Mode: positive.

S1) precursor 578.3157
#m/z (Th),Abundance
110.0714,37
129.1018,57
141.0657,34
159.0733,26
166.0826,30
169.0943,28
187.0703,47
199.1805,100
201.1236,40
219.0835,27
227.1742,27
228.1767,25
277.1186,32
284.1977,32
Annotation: No formula scored well. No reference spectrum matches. Retention 270 s.

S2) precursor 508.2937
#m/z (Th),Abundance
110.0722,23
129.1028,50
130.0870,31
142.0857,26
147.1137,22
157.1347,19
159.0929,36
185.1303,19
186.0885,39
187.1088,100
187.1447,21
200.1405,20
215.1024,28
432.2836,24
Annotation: Low-mass fragments fit 130.0870 C6H12NO2+. No formula scored well. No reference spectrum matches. Retention 225 s.

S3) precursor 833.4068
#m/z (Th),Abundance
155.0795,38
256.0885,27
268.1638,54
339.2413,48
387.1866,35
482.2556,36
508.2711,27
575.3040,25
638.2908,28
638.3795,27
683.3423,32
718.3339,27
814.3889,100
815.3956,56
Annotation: Losses from the precursor: H2O to 815.3956. No formula scored well. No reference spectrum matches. Retention 193 s.

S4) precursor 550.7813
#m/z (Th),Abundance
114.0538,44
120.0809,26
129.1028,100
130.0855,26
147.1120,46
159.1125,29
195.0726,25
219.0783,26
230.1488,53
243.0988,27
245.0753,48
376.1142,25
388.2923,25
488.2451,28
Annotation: No formula scored well. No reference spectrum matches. Retention 197 s.

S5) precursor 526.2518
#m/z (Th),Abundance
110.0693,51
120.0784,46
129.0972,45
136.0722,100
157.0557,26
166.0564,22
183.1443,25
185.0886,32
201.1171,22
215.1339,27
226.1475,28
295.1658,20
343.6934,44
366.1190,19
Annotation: No formula scored well. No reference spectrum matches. Retention 257 s.

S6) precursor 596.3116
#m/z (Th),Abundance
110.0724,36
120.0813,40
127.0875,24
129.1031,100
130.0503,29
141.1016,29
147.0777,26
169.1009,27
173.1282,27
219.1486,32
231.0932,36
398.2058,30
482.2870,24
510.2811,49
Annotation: Low-mass fragments fit 169.1009 C13H13+, 127.0875 C6H11N2O+. No formula scored well. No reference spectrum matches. Retention 225 s.

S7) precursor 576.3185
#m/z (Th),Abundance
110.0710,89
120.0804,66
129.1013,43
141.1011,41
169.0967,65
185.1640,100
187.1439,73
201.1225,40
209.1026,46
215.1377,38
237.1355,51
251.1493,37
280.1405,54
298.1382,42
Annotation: Ion formula probably C25H46N5O10+. This spectrum alone may not be enough to confirm it. Estimated probability 0.54. Retention 283 s.
Structure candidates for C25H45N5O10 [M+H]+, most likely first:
MFO-1, CC(=O)N(O)CCCCCNC(=O)CCC(=O)N(O)CCCCCNC(=O)CCC(=O)N(O)CCCCC(=O)O 0.28
other 0.72

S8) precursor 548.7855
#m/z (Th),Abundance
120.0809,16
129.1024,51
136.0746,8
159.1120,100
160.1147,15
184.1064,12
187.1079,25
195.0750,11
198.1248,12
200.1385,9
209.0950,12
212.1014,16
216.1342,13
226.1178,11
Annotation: No formula scored well. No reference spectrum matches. Retention 250 s.

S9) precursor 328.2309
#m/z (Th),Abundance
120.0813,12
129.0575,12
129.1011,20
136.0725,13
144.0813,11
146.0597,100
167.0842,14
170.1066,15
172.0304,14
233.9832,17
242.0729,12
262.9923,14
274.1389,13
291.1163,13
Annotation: No formula scored well. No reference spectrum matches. Retention 100 s.

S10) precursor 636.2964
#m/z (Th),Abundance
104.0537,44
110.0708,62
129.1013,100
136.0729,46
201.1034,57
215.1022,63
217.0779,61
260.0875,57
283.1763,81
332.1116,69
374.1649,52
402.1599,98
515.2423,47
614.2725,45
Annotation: No formula scored well. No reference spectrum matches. Retention 275 s.

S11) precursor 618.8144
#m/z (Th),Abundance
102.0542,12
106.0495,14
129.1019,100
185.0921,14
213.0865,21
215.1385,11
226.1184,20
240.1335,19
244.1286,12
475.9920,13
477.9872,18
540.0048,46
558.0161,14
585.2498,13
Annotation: Low-mass fragments fit 106.0495 C3H8NO3+, 102.0542 C4H8NO2+. No formula scored well. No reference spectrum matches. Retention 219 s.

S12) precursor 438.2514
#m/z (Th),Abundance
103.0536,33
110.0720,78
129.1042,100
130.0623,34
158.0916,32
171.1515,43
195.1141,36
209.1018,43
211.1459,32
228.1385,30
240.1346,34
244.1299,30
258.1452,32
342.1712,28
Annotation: No formula scored well. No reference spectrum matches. Retention 226 s.

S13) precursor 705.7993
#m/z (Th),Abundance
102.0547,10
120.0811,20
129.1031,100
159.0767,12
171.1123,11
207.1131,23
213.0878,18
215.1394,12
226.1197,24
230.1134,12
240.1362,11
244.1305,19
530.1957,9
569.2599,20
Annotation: Low-mass fragments fit 102.0547 C4H8NO2+. No formula scored well. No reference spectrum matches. Retention 226 s.

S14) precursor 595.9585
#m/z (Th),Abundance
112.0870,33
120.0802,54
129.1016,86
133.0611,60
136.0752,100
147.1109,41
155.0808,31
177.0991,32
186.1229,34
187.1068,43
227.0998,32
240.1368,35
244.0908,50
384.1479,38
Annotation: No formula scored well. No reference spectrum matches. Retention 194 s.

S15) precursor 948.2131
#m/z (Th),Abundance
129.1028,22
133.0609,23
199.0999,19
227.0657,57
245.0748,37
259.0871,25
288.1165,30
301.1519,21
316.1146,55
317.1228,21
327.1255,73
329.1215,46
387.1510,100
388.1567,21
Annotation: No formula scored well. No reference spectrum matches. Retention 231 s.

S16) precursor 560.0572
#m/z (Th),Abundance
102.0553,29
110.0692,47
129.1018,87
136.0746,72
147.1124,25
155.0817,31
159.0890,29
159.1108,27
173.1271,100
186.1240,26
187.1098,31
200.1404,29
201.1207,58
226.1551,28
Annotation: Low-mass fragments fit 102.0553 C4H8NO2+. No formula scored well. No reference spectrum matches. Retention 232 s.

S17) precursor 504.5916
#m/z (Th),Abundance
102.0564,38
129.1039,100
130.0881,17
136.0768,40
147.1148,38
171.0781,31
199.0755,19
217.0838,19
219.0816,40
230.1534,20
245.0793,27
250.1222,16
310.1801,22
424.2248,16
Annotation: No formula scored well. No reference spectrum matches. Retention 214 s.

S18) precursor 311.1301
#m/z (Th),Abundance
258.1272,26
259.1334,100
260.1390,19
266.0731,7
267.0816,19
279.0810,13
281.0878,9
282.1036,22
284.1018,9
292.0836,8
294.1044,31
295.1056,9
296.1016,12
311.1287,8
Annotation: Losses from the precursor: NH3 to 294.1044. Assigned ions: 294.1044 C19H17ClN+, 282.1036 C18H17ClN+. Likely Desloratadine, Clc1ccc2c(c1)CCc1cccnc1C2=C1CCNCC1 (C19H19ClN2, [M+H]+). Class: Benzazepines. Estimated probability 0.81. Retention 230 s.
Structure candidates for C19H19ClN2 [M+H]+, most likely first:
Desloratadine, Clc1ccc2c(c1)CCc1cccnc1C2=C1CCNCC1 0.81
Clc1ccc2c(c1)CCc1ccncc1C2=C1CCNCC1 0.04
other 0.15

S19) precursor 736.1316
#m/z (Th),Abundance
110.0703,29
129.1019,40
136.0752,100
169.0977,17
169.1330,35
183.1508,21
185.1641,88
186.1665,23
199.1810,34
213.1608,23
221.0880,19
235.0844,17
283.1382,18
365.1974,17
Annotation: No formula scored well. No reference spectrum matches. Retention 262 s.

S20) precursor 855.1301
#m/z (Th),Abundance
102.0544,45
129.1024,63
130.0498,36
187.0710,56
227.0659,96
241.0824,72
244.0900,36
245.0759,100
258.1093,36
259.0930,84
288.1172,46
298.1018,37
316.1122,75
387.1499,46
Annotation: Low-mass fragments fit 130.0498 C5H8NO3+, 102.0544 C4H8NO2+. No formula scored well. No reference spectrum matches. Retention 229 s.

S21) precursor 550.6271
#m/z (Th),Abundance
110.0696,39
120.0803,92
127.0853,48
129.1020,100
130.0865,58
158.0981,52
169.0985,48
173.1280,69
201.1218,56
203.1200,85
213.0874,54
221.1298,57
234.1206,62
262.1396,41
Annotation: No formula scored well. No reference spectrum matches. Retention 290 s.

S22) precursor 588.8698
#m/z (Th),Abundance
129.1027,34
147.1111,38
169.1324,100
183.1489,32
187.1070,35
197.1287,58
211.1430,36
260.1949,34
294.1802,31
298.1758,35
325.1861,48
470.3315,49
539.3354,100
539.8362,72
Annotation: Low-mass fragments fit 147.1111 C6H15N2O2+. No formula scored well. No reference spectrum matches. Retention 252 s.

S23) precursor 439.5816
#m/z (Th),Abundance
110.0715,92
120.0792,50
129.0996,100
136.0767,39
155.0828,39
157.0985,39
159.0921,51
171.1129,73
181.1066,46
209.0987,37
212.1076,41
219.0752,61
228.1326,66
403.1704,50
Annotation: No formula scored well. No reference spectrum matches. Retention 223 s.

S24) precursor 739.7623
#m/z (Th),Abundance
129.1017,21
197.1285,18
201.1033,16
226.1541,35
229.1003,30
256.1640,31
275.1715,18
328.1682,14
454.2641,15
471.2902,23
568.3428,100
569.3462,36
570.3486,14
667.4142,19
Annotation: No formula scored well. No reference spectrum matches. Retention 282 s.

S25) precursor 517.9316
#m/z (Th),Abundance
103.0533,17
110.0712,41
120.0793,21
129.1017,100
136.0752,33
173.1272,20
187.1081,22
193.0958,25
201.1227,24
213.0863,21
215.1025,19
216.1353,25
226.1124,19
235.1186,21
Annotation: No formula scored well. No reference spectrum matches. Retention 254 s.

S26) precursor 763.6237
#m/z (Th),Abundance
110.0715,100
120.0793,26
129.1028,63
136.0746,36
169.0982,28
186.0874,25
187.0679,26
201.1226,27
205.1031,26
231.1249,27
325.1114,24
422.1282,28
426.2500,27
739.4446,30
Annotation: No formula scored well. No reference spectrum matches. Retention 225 s.

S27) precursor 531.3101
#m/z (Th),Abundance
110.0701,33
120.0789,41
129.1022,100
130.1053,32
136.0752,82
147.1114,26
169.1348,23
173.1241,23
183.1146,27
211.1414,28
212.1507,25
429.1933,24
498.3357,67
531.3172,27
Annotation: Low-mass fragments fit 147.1114 C6H15N2O2+. No formula scored well. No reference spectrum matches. Retention 276 s.

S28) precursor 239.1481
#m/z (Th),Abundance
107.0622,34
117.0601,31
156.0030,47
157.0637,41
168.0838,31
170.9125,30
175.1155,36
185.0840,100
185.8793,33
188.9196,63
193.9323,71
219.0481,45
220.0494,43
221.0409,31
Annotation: No formula scored well. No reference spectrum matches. Retention 35 s.

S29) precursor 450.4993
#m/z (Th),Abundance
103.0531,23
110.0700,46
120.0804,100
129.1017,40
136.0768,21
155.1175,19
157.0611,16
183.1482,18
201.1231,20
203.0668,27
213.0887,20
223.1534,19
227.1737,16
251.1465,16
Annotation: No formula scored well. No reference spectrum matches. Retention 272 s.

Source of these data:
Organism: Homo sapiens
Instrument: maXis
Run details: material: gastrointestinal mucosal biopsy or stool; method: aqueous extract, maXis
Dataset: Human dataset
Accession: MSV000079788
